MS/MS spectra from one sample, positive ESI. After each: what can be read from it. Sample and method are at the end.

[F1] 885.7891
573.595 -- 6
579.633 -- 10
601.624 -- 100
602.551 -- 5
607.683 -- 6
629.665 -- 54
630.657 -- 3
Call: Composition C55H106NaO6+; not identified further. This scan alone may not settle the call. tR 29.5 min.

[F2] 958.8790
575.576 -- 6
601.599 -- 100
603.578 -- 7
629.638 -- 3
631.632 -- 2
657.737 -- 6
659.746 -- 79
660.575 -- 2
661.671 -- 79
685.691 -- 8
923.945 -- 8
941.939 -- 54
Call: Ion formula probably C61H116NO6+. tR 29.5 min.

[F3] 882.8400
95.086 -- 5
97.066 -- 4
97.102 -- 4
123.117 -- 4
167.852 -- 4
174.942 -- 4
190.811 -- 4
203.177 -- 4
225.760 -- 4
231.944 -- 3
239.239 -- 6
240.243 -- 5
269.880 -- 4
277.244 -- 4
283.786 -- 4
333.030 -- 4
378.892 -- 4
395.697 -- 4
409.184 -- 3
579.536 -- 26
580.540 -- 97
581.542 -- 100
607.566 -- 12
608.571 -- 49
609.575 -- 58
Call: Composition C55H110NO6+; not identified further. What was isolated is the M+2 isotope of that ion. tR 29.5 min.

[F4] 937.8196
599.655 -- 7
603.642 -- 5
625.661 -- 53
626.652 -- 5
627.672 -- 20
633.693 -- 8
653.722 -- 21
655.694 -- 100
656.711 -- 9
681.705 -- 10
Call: Composition C59H110NaO6+; not identified further. This scan alone may not settle the call. tR 29.4 min.

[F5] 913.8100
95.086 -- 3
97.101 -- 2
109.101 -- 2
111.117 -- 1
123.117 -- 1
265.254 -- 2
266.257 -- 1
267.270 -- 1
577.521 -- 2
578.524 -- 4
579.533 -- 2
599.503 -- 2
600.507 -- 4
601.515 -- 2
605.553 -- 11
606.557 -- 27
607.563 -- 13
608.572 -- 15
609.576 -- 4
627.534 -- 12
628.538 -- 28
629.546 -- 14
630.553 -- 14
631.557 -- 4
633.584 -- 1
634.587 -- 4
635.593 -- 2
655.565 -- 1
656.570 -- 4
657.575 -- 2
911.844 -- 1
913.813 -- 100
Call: Ion formula probably C57H108NaO6+. What was isolated is the M+2 isotope of that ion. tR 29.5 min.

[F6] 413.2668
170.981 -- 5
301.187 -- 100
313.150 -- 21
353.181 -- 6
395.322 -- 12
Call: Ion formula probably C24H38NaO4+. This scan alone may not settle the call. tR 29.6 min.

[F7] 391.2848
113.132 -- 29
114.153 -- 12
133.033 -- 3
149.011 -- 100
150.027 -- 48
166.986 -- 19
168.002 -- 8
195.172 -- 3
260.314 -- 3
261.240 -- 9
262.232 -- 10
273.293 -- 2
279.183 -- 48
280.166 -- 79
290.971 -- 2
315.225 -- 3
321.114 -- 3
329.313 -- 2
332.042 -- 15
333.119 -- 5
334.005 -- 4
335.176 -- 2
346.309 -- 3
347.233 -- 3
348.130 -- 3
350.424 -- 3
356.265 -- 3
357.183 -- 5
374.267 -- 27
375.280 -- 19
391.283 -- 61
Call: Ion formula probably C24H39O4+. This scan alone may not settle the call. Some main peaks are unassigned, so the spectrum may be mixed. tR 29.6 min.

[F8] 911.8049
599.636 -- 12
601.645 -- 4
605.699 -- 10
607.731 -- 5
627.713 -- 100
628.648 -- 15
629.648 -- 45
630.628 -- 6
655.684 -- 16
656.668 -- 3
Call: Composition C57H108NaO6+; not identified further. This scan alone may not settle the call. tR 29.4 min.

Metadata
Acquired on: LTQ Velos ETD
Study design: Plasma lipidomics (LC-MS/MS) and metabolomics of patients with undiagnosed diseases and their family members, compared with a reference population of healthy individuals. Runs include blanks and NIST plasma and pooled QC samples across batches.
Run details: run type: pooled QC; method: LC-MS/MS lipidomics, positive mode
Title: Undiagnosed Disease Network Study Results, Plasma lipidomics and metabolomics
